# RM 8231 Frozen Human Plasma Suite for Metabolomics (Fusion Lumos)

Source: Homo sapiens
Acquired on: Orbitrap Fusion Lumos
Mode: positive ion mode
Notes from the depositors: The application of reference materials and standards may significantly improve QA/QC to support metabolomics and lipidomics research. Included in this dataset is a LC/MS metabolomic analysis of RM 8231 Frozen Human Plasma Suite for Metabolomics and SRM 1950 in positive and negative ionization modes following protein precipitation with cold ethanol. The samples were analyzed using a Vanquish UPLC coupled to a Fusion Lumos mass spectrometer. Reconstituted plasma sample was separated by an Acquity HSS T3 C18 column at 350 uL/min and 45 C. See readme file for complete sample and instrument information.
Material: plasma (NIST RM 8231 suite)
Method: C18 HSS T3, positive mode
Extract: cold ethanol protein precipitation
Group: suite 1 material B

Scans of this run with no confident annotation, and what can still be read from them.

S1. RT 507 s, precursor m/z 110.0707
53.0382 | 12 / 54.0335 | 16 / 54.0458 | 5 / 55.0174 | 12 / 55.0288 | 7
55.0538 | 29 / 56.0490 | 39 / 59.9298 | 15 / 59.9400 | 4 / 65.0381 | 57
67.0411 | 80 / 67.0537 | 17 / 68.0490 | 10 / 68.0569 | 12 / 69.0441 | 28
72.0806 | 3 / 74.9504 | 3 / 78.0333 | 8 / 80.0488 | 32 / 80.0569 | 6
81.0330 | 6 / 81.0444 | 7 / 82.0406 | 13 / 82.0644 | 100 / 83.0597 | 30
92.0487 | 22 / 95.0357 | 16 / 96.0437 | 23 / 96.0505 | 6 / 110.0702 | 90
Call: Likely formula C5H7N3 ([M+H]+, ion C5H8N3+).

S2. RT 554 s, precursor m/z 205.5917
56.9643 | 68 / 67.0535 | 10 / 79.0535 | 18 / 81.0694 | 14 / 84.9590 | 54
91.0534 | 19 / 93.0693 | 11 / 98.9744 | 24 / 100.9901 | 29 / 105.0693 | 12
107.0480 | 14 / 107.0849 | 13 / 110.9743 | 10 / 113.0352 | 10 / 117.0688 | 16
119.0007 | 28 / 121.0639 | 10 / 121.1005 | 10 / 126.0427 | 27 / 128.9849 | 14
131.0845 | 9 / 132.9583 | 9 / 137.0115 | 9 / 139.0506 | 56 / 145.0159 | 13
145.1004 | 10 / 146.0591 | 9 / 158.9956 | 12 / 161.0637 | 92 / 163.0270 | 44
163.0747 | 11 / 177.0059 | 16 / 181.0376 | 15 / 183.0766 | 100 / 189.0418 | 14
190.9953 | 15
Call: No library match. Formula: undetermined.

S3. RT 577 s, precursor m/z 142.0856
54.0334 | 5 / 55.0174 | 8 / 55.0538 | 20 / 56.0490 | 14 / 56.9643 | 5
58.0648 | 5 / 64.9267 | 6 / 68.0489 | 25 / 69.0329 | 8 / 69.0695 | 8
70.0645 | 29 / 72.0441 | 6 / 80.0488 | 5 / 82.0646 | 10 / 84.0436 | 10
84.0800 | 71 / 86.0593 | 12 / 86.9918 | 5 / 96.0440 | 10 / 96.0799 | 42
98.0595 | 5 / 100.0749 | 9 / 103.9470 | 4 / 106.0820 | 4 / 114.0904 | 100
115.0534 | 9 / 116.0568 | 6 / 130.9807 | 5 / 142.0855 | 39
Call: Likely formula C7H11NO2 ([M+H]+, ion C7H12NO2+). Confidence 0.84.
Structure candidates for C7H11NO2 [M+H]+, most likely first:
- 3,5,6,7,8,8a-hexahydro-[1,3]oxazolo[3,4-a]pyridin-1-one, O=C1OCN2CCCCC12 19%
- 4-prop-2-enylmorpholin-3-one, C=CCN1CCOCC1=O 12%
- 6,7,8,8a-tetrahydro-1H-pyrrolo[2,1-c][1,4]oxazin-4-one, O=C1COCC2CCCN12 9%
- something else 60%
Fragment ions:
- 142.0855 precursor
- 114.0904 C6H12NO+
- 100.0749 C5H10NO+
- 98.0595 C5H8NO+
- 96.0799 C6H10N+
- 96.0440 C5H6NO+
- 86.0593 C4H8NO+
- 84.0800 C5H10N+
- 84.0436 C4H6NO+
- 82.0646 C5H8N+
- 80.0488 C5H6N+
- 72.0441 C3H6NO+
- 70.0645 C4H8N+
- 69.0695 C5H9+
- 69.0329 C4H5O+
- 68.0489 C4H6N+
- 58.0648 C3H8N+
- 56.0490 C3H6N+
- 55.0538 C4H7+
- 55.0174 C3H3O+
- 54.0334 C3H4N+

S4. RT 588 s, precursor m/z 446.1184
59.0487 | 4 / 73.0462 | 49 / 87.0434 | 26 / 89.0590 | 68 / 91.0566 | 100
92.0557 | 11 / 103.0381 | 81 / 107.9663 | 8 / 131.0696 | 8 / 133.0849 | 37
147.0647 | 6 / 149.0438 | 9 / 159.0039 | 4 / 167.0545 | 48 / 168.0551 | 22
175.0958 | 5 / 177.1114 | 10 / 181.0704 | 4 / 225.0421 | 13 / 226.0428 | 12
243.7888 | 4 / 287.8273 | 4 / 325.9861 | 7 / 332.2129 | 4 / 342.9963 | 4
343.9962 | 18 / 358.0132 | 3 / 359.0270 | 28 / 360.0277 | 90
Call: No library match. Formula: undetermined. Fragments with one fitting formula: 149.0438 C5H9O5+, 133.0849 C6H13O3+, 131.0696 C6H11O3+, 103.0381 C4H7O3+, 89.0590 C4H9O2+, 87.0434 C4H7O2+.

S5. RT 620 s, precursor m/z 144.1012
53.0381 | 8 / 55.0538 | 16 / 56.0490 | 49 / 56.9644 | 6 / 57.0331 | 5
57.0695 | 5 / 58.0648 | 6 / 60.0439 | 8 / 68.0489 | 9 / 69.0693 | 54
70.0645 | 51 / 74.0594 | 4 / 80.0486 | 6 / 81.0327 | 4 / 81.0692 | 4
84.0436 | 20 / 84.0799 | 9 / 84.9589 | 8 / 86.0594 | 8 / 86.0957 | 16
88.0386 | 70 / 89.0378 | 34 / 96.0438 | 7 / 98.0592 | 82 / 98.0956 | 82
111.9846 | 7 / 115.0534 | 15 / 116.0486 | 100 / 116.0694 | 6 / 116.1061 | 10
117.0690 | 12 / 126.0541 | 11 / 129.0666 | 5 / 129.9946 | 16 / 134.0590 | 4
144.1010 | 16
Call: Composition C7H14NO2+; not identified further. Confidence 0.99.
Fragment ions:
- 144.1010 precursor
- 116.1061 C6H14NO+
- 116.0694 C5H10NO2+
- 98.0956 C6H12N+
- 98.0592 C5H8NO+
- 96.0438 C5H6NO+
- 88.0386 C3H6NO2+
- 86.0957 C5H12N+
- 86.0594 C4H8NO+
- 84.0799 C5H10N+
- 84.0436 C4H6NO+
- 81.0692 C6H9+
- 81.0327 C5H5O+
- 80.0486 C5H6N+
- 74.0594 C3H8NO+
- 70.0645 C4H8N+
- 69.0693 C5H9+
- 68.0489 C4H6N+
- 60.0439 C2H6NO+
- 58.0648 C3H8N+
- 57.0695 C4H9+
- 57.0331 C3H5O+
- 56.0490 C3H6N+
- 55.0538 C4H7+
- 53.0381 C4H5+

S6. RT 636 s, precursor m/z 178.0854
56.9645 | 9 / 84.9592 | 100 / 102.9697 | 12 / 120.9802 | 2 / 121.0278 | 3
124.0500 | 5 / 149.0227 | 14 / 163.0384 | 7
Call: Composition C10H12NO2+; not identified further. A better scan would help confirm this. Some main peaks are unassigned, so the spectrum may be mixed.

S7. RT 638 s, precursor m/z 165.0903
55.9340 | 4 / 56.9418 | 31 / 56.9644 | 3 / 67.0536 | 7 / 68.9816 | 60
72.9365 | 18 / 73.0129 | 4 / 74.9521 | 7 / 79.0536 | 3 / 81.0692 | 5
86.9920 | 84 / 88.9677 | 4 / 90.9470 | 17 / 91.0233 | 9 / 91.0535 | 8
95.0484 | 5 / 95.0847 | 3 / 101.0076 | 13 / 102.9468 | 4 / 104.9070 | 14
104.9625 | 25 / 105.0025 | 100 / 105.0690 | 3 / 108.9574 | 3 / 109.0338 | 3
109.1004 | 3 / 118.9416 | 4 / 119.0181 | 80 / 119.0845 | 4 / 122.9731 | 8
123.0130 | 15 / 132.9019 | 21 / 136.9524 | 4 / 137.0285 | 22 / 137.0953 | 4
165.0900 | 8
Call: Tentative composition C10H13O2+. The call may need more than this one scan. Some main peaks are unassigned, so the spectrum may be mixed.

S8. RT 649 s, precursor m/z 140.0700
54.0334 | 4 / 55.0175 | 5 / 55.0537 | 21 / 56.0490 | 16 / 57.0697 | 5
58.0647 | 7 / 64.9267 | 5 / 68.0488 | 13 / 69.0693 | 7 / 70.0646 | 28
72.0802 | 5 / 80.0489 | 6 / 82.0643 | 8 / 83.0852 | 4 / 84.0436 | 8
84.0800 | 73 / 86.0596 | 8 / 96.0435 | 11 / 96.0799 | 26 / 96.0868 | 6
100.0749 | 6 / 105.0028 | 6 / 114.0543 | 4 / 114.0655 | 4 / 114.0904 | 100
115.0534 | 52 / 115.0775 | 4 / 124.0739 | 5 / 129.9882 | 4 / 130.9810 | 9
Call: Composition C7H10NO2+; not identified further. Confidence 1.00.
Fragment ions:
- 114.0543 C5H8NO2+
- 96.0799 C6H10N+
- 96.0435 C5H6NO+
- 86.0596 C4H8NO+
- 84.0800 C5H10N+
- 84.0436 C4H6NO+
- 82.0643 C5H8N+
- 80.0489 C5H6N+
- 70.0646 C4H8N+
- 69.0693 C5H9+
- 68.0488 C4H6N+
- 58.0647 C3H8N+
- 57.0697 C4H9+
- 56.0490 C3H6N+
- 55.0537 C4H7+
- 55.0175 C3H3O+
- 54.0334 C3H4N+
